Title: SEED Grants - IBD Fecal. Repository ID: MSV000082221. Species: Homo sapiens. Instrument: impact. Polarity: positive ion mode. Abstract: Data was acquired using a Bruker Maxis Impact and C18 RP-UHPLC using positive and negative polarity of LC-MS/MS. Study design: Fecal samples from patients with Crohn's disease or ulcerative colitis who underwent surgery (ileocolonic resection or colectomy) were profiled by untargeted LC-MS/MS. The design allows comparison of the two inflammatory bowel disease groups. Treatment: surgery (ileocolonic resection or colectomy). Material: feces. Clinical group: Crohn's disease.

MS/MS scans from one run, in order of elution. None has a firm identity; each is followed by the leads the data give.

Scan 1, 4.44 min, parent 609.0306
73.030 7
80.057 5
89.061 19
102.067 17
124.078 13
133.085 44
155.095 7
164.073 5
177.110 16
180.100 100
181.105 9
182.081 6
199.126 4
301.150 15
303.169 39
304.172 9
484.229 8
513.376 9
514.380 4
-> Low-mass fragments fit 89.061 C4H9O2+, 73.030 C3H5O2+. Commonly read as 89.061 (polyethylene glycol unit), though other structures fit. Formula: undetermined. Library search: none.

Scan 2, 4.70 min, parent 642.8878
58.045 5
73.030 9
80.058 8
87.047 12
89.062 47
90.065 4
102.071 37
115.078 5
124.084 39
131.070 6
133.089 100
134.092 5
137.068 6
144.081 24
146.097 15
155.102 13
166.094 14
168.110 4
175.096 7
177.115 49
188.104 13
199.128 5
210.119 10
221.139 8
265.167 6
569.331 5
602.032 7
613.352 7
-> Low-mass fragments fit 146.097 C10H12N+, 144.081 C10H10N+. Formula: undetermined. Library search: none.

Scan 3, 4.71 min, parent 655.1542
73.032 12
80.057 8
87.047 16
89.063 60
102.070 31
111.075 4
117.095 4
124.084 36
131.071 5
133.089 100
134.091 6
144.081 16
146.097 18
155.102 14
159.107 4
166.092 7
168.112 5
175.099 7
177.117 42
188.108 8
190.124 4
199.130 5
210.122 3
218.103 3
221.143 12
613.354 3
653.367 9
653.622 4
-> Low-mass fragments fit 146.097 C10H12N+, 144.081 C10H10N+. Formula: undetermined. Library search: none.

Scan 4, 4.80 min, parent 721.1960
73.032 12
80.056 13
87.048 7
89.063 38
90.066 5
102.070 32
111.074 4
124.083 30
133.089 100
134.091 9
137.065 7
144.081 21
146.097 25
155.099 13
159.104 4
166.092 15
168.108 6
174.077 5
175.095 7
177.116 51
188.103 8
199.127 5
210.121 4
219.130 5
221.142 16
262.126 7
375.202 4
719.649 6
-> Low-mass fragments fit 146.097 C10H12N+, 144.081 C10H10N+. Formula: undetermined. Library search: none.

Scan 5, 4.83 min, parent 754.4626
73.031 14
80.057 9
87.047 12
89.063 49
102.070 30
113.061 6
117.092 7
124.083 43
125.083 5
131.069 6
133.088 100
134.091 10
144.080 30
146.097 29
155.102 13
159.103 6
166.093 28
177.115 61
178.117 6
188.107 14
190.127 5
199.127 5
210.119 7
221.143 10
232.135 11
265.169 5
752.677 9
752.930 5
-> Low-mass fragments fit 146.097 C10H12N+, 117.092 C6H13O2+. Formula: undetermined. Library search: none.

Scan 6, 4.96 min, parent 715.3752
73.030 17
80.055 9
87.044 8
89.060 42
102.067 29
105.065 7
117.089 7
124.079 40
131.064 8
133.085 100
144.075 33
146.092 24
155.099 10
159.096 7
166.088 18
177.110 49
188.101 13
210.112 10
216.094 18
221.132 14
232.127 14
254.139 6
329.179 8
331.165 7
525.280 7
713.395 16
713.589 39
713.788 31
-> Low-mass fragments fit 144.075 C5H10N3O2+, 105.065 C3H9N2O2+, 89.060 C4H9O2+, 87.044 C4H7O2+, 73.030 C3H5O2+. Commonly read as 89.060 (polyethylene glycol unit), though other structures fit. Formula: undetermined. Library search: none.

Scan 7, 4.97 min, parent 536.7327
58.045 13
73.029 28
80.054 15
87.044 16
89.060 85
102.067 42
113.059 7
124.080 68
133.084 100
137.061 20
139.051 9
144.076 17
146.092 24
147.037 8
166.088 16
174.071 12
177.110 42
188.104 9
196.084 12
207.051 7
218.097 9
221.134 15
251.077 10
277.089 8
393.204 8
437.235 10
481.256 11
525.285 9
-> Low-mass fragments fit 89.060 C4H9O2+, 87.044 C4H7O2+, 73.029 C3H5O2+. Commonly read as 89.060 (polyethylene glycol unit), though other structures fit. Formula: undetermined. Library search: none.

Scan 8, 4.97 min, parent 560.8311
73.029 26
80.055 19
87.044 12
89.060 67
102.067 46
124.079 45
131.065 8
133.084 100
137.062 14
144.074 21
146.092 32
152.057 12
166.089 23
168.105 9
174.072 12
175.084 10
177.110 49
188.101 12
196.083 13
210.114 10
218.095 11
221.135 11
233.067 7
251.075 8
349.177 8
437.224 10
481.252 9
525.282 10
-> Low-mass fragments fit 89.060 C4H9O2+, 87.044 C4H7O2+, 73.029 C3H5O2+. Commonly read as 89.060 (polyethylene glycol unit), though other structures fit. Formula: undetermined. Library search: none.

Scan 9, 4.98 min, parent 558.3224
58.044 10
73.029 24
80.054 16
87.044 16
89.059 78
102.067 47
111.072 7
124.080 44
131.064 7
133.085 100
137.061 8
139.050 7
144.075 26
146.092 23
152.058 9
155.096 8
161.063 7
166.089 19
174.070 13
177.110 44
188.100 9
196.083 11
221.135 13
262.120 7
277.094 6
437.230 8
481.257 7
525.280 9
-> Low-mass fragments fit 89.059 C4H9O2+, 87.044 C4H7O2+, 73.029 C3H5O2+. Commonly read as 89.059 (polyethylene glycol unit), though other structures fit. Formula: undetermined. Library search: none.

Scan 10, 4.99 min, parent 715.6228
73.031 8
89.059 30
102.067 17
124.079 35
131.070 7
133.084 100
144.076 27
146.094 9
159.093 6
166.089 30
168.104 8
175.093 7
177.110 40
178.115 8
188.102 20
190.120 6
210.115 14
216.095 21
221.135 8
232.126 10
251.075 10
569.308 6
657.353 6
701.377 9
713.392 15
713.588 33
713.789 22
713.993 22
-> Low-mass fragments fit 144.076 C5H10N3O2+, 89.059 C4H9O2+. Commonly read as 89.059 (polyethylene glycol unit), though other structures fit. Formula: undetermined. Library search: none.

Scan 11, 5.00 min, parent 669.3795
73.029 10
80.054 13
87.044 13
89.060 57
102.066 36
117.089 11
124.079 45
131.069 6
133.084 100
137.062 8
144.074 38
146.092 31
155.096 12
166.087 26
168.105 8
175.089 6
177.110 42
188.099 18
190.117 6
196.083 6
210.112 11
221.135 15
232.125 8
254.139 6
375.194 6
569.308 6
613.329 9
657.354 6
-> Low-mass fragments fit 89.060 C4H9O2+, 87.044 C4H7O2+, 73.029 C3H5O2+. Commonly read as 89.060 (polyethylene glycol unit), though other structures fit. Formula: undetermined. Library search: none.

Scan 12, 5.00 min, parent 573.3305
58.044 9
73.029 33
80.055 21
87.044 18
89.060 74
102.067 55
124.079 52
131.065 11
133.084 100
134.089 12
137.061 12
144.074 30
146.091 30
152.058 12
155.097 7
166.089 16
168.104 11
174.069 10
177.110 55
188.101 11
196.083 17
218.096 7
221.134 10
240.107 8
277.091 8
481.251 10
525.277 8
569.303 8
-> Low-mass fragments fit 146.091 C5H12N3O2+, 89.060 C4H9O2+, 87.044 C4H7O2+, 73.029 C3H5O2+. Commonly read as 89.060 (polyethylene glycol unit), though other structures fit. Formula: undetermined. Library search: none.

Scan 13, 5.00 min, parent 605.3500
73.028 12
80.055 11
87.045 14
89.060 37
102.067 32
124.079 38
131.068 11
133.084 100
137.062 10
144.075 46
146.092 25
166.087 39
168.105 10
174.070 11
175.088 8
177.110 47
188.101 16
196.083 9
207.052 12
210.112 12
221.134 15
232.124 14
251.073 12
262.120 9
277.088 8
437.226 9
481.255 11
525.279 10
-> Low-mass fragments fit 89.060 C4H9O2+, 87.045 C4H7O2+, 73.028 C3H5O2+. Commonly read as 89.060 (polyethylene glycol unit), though other structures fit. Formula: undetermined. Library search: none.

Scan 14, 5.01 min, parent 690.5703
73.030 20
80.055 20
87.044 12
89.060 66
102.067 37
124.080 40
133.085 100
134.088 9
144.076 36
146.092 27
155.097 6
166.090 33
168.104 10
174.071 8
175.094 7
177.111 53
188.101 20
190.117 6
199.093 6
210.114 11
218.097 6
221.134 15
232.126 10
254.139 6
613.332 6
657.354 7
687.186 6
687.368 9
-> Low-mass fragments fit 89.060 C4H9O2+, 87.044 C4H7O2+. Commonly read as 89.060 (polyethylene glycol unit), though other structures fit. Formula: undetermined. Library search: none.

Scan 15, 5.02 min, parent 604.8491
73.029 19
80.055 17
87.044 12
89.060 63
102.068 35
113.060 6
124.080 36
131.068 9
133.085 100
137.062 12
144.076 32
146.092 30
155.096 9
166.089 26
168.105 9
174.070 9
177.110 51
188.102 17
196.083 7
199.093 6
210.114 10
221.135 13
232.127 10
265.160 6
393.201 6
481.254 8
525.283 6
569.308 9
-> Low-mass fragments fit 89.060 C4H9O2+, 87.044 C4H7O2+, 73.029 C3H5O2+. Commonly read as 89.060 (polyethylene glycol unit), though other structures fit. Formula: undetermined. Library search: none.
